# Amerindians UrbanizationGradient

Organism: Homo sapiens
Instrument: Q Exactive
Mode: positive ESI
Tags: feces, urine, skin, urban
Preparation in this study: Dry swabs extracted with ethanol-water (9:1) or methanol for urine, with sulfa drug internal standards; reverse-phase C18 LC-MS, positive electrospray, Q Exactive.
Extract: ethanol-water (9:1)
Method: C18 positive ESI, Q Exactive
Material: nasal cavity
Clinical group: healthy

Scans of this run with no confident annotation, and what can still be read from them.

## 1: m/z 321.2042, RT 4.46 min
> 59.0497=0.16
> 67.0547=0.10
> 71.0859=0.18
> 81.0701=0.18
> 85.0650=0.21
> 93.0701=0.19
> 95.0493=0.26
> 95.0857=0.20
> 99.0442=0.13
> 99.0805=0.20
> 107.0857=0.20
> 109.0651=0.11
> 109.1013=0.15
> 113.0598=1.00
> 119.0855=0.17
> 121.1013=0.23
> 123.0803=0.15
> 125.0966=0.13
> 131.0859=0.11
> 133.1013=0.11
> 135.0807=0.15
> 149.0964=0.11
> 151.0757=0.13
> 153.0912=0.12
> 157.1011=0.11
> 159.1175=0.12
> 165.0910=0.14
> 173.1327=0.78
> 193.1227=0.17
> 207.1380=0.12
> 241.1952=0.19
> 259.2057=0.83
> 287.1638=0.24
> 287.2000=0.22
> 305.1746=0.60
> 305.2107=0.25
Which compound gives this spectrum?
C19H29O4+; most likely C19H28O4 as [M+H]+. No structure assigned. This scan alone may not settle the call.
Peak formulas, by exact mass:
59.0497 = C3H7O+
67.0547 = C5H7+
71.0859 = C5H11+
81.0701 = C6H9+
85.0650 = C5H9O+
93.0701 = C7H9+
95.0493 = C6H7O+
95.0857 = C7H11+
99.0442 = C5H7O2+
99.0805 = C6H11O+
107.0857 = C8H11+
109.0651 = C7H9O+
109.1013 = C8H13+
113.0598 = C6H9O2+
119.0855 = C9H11+
131.0859 = C10H11+
135.0807 = C9H11O+
149.0964 = C10H13O+
151.0757 = C9H11O2+
153.0912 = C9H13O2+
157.1011 = C12H13+
159.1175 = C12H15+
165.0910 = C10H13O2+
173.1327 = C13H17+
193.1227 = C12H17O2+
207.1380 = C13H19O2+
241.1952 = C18H25+ (CH4O4 lost)
259.2057 = C18H27O+ (CH2O3 lost)
287.1638 = C18H23O3+ (CH6O lost)
305.1746 = C18H25O4+ (CH4 lost)

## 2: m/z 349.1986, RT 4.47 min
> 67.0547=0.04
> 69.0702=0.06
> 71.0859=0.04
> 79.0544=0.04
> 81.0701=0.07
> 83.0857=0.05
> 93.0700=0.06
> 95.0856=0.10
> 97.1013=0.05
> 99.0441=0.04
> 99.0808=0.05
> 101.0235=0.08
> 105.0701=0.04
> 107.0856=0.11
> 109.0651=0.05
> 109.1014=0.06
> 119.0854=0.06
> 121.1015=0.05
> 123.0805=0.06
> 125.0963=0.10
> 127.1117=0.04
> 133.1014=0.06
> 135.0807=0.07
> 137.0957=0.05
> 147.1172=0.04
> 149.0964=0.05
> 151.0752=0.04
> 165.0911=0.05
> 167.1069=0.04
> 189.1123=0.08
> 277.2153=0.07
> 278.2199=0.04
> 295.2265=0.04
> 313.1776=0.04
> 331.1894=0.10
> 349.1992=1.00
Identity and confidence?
Tentative composition C18H30NaO5+.
Peak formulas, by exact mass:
67.0547 = C5H7+
69.0702 = C5H9+
71.0859 = C5H11+
79.0544 = C6H7+
81.0701 = C6H9+
83.0857 = C6H11+
93.0700 = C7H9+
95.0856 = C7H11+
97.1013 = C7H13+
99.0441 = C5H7O2+
99.0808 = C6H11O+
101.0235 = C4H5O3+
105.0701 = C8H9+
107.0856 = C8H11+
109.0651 = C7H9O+
109.1014 = C8H13+
119.0854 = C9H11+
127.1117 = C8H15O+
135.0807 = C9H11O+
137.0957 = C9H13O+
147.1172 = C11H15+
149.0964 = C10H13O+
151.0752 = C9H11O2+
165.0911 = C10H13O2+
167.1069 = C10H15O2+
189.1123 = C9H17O4+
331.1894 = C18H28NaO4+ (H2O lost)
349.1992 = precursor

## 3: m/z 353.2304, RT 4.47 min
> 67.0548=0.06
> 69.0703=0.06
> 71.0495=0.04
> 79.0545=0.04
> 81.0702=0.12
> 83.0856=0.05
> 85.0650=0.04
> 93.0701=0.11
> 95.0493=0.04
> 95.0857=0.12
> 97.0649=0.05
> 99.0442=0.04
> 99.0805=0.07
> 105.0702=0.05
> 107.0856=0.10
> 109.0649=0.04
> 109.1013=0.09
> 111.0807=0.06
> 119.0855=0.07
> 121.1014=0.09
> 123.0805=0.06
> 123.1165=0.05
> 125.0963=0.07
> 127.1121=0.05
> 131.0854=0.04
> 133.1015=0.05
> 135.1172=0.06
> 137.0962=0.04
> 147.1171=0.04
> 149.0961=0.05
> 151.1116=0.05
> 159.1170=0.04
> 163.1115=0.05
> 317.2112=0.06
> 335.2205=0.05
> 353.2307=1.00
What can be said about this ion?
C20H33O5+; most likely C20H32O5 as [M+H]+. No structure assigned. This scan alone may not settle the call.
Peak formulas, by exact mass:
67.0548 = C5H7+
69.0703 = C5H9+
71.0495 = C4H7O+
79.0545 = C6H7+
81.0702 = C6H9+
83.0856 = C6H11+
85.0650 = C5H9O+
93.0701 = C7H9+
95.0493 = C6H7O+
95.0857 = C7H11+
97.0649 = C6H9O+
99.0442 = C5H7O2+
99.0805 = C6H11O+
105.0702 = C8H9+
107.0856 = C8H11+
109.0649 = C7H9O+
109.1013 = C8H13+
111.0807 = C7H11O+
119.0855 = C9H11+
123.1165 = C9H15+
127.1121 = C8H15O+
131.0854 = C10H11+
135.1172 = C10H15+
137.0962 = C9H13O+
147.1171 = C11H15+
149.0961 = C10H13O+
151.1116 = C10H15O+
159.1170 = C12H15+
163.1115 = C11H15O+
317.2112 = C20H29O3+ (2 H2O lost)
335.2205 = C20H31O4+ (H2O lost)
353.2307 = precursor
